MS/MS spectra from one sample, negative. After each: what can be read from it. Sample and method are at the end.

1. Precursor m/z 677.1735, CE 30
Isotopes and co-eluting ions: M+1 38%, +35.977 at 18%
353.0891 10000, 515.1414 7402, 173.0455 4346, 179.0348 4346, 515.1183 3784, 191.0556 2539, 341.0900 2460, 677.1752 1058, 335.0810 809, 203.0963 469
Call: Likely formula C31H34O17 ([M-H]-, ion C31H33O17-). It comes off at 3.8 min.
Ranked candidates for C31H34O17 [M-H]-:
  O=C(C=Cc1ccc(O)c(O)c1)OC1CC(O)(C(=O)O)CC(O)C1OC(=O)C=Cc1ccc(OC2OC(CO)C(O)C(O)C2O)c(O)c1: 0.16
  O=C(C=Cc1ccc(OC2OC(CO)C(O)C(O)C2O)c(O)c1)OC1CC(OC(=O)C=Cc2ccc(O)c(O)c2)(C(=O)O)CC(O)C1O: 0.04
  something else: 0.80
Assigned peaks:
  173.0455 C7H9O5-
  179.0348 C9H7O4-
  191.0556 C7H11O6-
  515.1183 C25H23O12-
  515.1414 C22H27O14-
  677.1752 C31H33O17- precursor

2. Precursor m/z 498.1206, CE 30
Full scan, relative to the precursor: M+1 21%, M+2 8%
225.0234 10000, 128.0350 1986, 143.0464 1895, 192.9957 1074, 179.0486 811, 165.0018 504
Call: Ranked ion formulas (unconfirmed): C20H24N3O10S- (100% of fragment height). Small ions: 143.0464 C5H7N2O3-, 128.0350 C5H6NO3-. It comes off at 3.8 min.

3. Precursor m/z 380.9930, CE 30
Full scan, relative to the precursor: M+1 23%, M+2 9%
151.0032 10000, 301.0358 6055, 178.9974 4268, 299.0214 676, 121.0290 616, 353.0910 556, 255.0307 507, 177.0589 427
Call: [M-H]- of C15H10O10S; a weak lead is quercetin 3'-sulfate, O=c1c(O)c(-c2ccc(O)c(OS(=O)(=O)O)c2)oc2cc(O)cc(O)c12 or something close to it. It comes off at 3.8 min.
Ranked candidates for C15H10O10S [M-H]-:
  Quercetin 3-O-sulfate, O=c1c(OS(=O)(=O)O)c(-c2ccc(O)c(O)c2)oc2cc(O)cc(O)c12: 0.30
  quercetin 3'-sulfate, O=c1c(O)c(-c2ccc(O)c(OS(=O)(=O)O)c2)oc2cc(O)cc(O)c12: 0.19
  O=c1c(O)c(-c2ccc(OS(=O)(=O)O)c(O)c2)oc2cc(O)cc(O)c12: 0.11
  something else: 0.40
Assigned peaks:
  121.0290 C7H5O2-
  301.0358 C15H9O7- loss of SO3

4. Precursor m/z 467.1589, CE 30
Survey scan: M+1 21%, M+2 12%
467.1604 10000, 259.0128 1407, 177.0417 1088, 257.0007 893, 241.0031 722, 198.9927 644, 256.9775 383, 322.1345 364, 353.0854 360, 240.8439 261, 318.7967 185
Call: Ion formula probably C19H31O11S-. This scan alone may not settle the call. It comes off at 3.8 min.

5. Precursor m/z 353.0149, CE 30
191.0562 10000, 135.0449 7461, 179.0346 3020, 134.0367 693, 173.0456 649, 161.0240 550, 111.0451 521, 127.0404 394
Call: Small ions: 111.0451 C6H7O2-. The spectrum may be mixed. It comes off at 3.8 min.

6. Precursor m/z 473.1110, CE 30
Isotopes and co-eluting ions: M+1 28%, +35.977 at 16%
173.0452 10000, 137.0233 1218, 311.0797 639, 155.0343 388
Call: [M-H]- of C23H22O11; a weak lead is O=C(C=Cc1ccc(O)c(O)c1)OC1CC(O)(C(=O)O)CC(O)C1OC(=O)c1ccc(O)cc1 or something close to it. Likely class: Organooxygen compounds. It comes off at 3.9 min.
Ranked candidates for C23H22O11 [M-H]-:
  O=C(C=Cc1ccc(O)c(O)c1)OC1CC(O)(C(=O)O)CC(O)C1OC(=O)c1ccc(O)cc1: 0.40
  something else: 0.60
Assigned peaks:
  137.0233 C7H5O3-
  173.0452 C7H9O5-

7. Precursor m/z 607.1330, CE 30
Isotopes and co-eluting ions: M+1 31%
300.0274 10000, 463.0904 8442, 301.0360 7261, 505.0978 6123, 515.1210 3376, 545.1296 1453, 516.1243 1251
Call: [M-H]- of C27H28O16; a weak lead is CC(O)(CC(=O)O)CC(=O)OCC1OC(Oc2c(-c3ccc(O)c(O)c3)oc3cc(O)cc(O)c3c2=O)C(O)C(O)C1O or something close to it. It comes off at 3.9 min.
Ranked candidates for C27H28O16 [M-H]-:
  CC(O)(CC(=O)O)CC(=O)OCC1OC(Oc2c(-c3ccc(O)c(O)c3)oc3cc(O)cc(O)c3c2=O)C(O)C(O)C1O: 0.56
  something else: 0.44
Assigned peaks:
  300.0274 C15H8O7-•
  301.0360 C15H9O7-
  505.0978 C23H21O13-
  545.1296 C26H25O13- loss of CH2O3

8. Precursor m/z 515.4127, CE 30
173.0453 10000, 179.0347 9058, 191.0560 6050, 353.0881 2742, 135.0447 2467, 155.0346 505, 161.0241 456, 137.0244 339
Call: Small ions: 173.0453 C7H9O5-, 155.0346 C7H7O4-. The spectrum may be mixed. It comes off at 3.9 min.

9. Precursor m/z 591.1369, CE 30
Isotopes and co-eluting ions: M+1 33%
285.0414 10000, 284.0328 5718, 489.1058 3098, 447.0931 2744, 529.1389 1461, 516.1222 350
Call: Composition C27H27O15-; not identified further. It comes off at 4.0 min.

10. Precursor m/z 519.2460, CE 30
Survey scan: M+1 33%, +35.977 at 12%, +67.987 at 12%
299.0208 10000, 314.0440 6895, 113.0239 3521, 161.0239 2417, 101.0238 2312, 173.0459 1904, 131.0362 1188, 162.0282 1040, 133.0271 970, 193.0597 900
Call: Ion formula probably C24H39O12-. The call may need more than this one scan. Much of the strong signal is not assigned to this ion. It comes off at 4.0 min.

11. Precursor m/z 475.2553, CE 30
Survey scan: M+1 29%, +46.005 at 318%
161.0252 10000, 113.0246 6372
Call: Likely formula C23H40O10 ([M-H]-, ion C23H39O10-). Another ion of the same compound would help confirm this. It comes off at 4.0 min.
Assigned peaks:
  113.0246 C5H5O3-
  161.0252 C9H5O3-

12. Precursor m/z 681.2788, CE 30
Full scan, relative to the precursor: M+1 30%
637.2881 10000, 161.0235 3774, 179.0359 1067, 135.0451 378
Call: Likely formula C33H46O15 ([M-H]-, ion C33H45O15-). It comes off at 4.1 min.

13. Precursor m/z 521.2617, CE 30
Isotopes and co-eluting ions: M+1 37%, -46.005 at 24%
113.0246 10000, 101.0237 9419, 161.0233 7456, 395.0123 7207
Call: Ion formula probably C24H41O12-. It comes off at 4.2 min.
Assigned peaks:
  101.0237 C4H5O3-
  113.0246 C5H5O3-
  161.0233 C9H5O3-

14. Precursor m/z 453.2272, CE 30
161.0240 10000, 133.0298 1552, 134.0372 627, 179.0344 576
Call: Ranked ion formulas (unconfirmed): C20H38O9P- (93% of fragment height). If right, neutral C20H39O9P, [M-H]-. Under C20H38O9P-: fragments: 179.0344 C9H7O4-, 161.0240 C9H5O3-, 133.0298 C8H5O2-. The spectrum may be mixed. It comes off at 4.2 min.

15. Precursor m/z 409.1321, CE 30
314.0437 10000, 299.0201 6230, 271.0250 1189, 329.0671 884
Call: Reads as multiply charged ion. Another ion of the same compound would help confirm this. The spectrum may be mixed. It comes off at 4.3 min.

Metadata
Sample origin: Ipomoea batatas
MS platform: Shimadzu LCMS-9030
Study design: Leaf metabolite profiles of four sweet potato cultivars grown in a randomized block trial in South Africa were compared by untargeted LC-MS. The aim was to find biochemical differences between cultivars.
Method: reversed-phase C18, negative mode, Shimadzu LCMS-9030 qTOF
Strain: Bellevue
Material: leaves
Extract: 80% methanol
This injection: chromatography: Reversed phase; Shim pack Velox C18 (100 x 2.1 mm, 2.7 um)
Study: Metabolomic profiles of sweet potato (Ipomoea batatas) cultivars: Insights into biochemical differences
